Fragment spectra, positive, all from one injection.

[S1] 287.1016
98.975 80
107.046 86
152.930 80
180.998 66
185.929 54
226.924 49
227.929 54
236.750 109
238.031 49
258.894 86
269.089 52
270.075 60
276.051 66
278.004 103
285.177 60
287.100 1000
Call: Best ion formula, uncertain: C13H16N2NaO4+. This ion alone may not settle the call. Elutes at 2.1 min.

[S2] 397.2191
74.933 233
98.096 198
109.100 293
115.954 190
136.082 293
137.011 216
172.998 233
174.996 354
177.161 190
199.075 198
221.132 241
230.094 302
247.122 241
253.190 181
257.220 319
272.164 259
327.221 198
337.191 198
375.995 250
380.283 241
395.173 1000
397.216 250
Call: Fragments with one fitting formula: 109.100 C8H13+, 98.096 C6H12N+. Elutes at 4.7 min.

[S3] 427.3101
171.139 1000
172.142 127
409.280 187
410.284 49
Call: Fragments with one fitting formula: 171.139 C10H19O2+. Tentative formulas, best first: C22H43N4O2S+ 0.24. Elutes at 4.9 min.

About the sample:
Organism or sample type: Homo sapiens
Mass spectrometer: maXis
Study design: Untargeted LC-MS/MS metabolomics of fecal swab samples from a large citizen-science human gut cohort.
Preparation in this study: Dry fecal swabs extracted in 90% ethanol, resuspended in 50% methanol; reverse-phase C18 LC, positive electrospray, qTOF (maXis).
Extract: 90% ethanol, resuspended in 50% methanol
Clinical group: unhealthy (not otherwise specified)
Material: feces
Title: AmericanGut3K dataset
